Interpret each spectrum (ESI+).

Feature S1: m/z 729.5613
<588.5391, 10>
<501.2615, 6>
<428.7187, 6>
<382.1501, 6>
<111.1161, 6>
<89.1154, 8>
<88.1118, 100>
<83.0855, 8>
Probably PE O-36:3, C41H78NO7P, as [M+H]+. The selected precursor is its M+1 isotope peak. Estimated probability 0.77. The spectrum may be mixed. RT 14.3 min. Collision energy 30.

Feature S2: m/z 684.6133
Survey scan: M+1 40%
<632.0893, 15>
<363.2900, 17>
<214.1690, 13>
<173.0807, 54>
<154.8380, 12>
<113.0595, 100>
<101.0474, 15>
Best ion formula, uncertain: C41H82NO6+. Estimated probability 0.78. RT 14.3 min. Collision energy 30.
Assigned peaks: 113.0595: C6H9O2+; 173.0807: C8H13O4+

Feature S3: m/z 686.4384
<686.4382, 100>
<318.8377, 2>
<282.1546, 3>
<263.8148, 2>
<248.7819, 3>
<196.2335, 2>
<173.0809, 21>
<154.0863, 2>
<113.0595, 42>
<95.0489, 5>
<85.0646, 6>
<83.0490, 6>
Fragments with one fitting formula: 173.0809 C8H13O4+, 154.0863 C8H12NO2+, 113.0595 C6H9O2+, 95.0489 C6H7O+, 85.0646 C5H9O+, 83.0490 C5H7O+. No formula scored well. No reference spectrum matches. The spectrum may be mixed. RT 14.3 min. Collision energy 30.

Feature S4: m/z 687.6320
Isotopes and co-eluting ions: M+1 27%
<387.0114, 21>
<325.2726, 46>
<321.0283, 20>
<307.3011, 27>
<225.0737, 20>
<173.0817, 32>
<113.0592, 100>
Fragments with one fitting formula: 173.0817 C9H9N4+, 113.0592 C6H9O2+. No formula scored well. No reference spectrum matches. RT 14.3 min. Collision energy 30.

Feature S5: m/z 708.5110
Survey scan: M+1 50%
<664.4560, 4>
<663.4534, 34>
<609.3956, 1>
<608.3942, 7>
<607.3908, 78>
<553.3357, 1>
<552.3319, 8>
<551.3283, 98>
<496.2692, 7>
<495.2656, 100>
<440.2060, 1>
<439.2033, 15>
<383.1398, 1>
Losses from the precursor: C2H7N to 663.4534. Formula candidates: C44H71NO4P+ 0.45. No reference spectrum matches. RT 14.3 min. Collision energy 30.

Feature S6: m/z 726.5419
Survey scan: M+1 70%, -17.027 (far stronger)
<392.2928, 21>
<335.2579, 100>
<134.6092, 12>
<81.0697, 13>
Best ion formula, uncertain: C41H77NO7P+. Class: Glycerophospholipids. Estimated probability 0.86. RT 14.3 min. Collision energy 30.
Assigned peaks: 81.0697: C6H9+; 335.2579: C21H35O3+; 392.2928: C20H43NO4P+

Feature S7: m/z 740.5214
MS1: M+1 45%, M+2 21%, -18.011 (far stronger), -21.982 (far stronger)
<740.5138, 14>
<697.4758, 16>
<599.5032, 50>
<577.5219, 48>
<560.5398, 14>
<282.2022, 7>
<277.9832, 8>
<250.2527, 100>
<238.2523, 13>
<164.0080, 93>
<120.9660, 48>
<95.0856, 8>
A weak lead: PE 34:1, C39H76NO8P, [M+Na]+. Estimated probability 0.68. RT 14.3 min. Collision energy 30.
Assigned peaks: 95.0856: C7H11+; 164.0080: C2H8NNaO4P+; 238.2523: C16H32N+; 250.2527: C17H32N+; 560.5398: C37H70NO2+; 697.4758: C37H71NaO8P+; 740.5138: precursor

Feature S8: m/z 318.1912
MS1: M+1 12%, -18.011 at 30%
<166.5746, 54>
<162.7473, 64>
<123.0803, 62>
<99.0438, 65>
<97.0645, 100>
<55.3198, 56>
Best ion formula, uncertain: C15H28NO6+. Estimated probability 0.79. RT 14.3 min. Collision energy 30.
Assigned peaks: 97.0645: C6H9O+; 99.0438: C5H7O2+; 123.0803: C8H11O+

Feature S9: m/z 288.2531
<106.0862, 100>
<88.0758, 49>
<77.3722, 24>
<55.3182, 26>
[M+H]+ of C16H33NO3; probably Lauryl diethanolamide, CCCCCCCCCCCC(=O)N(CCO)CCO or a near isomer. Estimated probability 0.71. RT 14.3 min. Collision energy 30.
Chance of each structure for C16H33NO3 [M+H]+: Lauryl diethanolamide, CCCCCCCCCCCC(=O)N(CCO)CCO 0.39; other 0.61
Assigned peaks: 88.0758: C4H10NO+; 106.0862: C4H12NO2+

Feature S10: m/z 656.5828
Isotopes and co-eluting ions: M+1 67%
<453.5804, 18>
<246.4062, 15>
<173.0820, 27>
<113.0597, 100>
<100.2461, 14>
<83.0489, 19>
Likely formula C39H74O6 ([M+NH4]+, ion C39H78NO6+). Estimated probability 0.78. RT 14.3 min. Collision energy 30.
Assigned peaks: 83.0489: C5H7O+; 113.0597: C6H9O2+

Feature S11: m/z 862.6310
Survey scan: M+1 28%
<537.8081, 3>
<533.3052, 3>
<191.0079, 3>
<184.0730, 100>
Best ion formula, uncertain: C50H89NO8P+. Estimated probability 0.72. RT 14.3 min. Collision energy 30.
Assigned peaks: 184.0730: C5H15NO4P+

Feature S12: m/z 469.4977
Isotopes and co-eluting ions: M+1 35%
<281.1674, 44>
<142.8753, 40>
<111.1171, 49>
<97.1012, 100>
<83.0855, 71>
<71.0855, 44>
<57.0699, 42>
Likely formula C31H64O2 ([M+H]+, ion C31H65O2+). Class: Fatty Acyls. Estimated probability 0.81. RT 14.3 min. Collision energy 30.
Chance of each structure for C31H64O2 [M+H]+: hentriacontane-1,16-diol, CCCCCCCCCCCCCCCC(O)CCCCCCCCCCCCCCCO 0.08; OCCCCCCCCCCCCCCCCCCCCCCCCCCCCCCCO (in silico) 0.07; other 0.85
Assigned peaks: 57.0699: C4H9+; 71.0855: C5H11+; 83.0855: C6H11+; 97.1012: C7H13+; 111.1171: C8H15+

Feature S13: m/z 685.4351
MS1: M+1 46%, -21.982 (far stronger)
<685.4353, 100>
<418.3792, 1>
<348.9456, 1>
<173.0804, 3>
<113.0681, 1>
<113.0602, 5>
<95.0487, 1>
Composition C42H63NaO4P+; not identified further. Another ion of the same compound would help confirm this. RT 14.3 min. Collision energy 30.

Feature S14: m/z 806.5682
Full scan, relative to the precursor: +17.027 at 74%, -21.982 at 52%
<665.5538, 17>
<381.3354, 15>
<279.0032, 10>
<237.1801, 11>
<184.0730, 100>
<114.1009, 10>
Best ion formula, uncertain: C46H81NO8P+. Estimated probability 0.82. RT 14.3 min. Collision energy 30.
Assigned peaks: 184.0730: C5H15NO4P+; 381.3354: C24H45O3+

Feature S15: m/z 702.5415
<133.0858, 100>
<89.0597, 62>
Best ion formula, uncertain: C39H77NO7P+. Class: Glycerophospholipids. This scan alone may not settle the call. Estimated probability 0.69. RT 14.3 min. Collision energy 30.

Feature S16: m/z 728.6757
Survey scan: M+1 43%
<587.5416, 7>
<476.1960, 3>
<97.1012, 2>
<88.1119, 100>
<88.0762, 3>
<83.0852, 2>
Fragments with one fitting formula: 88.1119 C5H14N+. Formula candidates: C44H90NO6+ 0.80. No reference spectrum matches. RT 14.4 min. Collision energy 30.

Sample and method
Organism or sample type: Caenorhabditis elegans
Instrument: Thermo Orbitrap ID-X Tribrid
Study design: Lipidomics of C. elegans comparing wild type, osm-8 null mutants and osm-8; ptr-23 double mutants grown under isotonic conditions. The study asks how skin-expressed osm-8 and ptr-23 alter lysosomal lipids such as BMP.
Run details: medium: NGM plates with OP50, 51 mM NaCl; method: positive mode lipidomics, C18; time: day 1 adult; genotype: osm-8(dr170) ptr-23(dr180) double mutant; material: whole worms (day 1 adults)
Study: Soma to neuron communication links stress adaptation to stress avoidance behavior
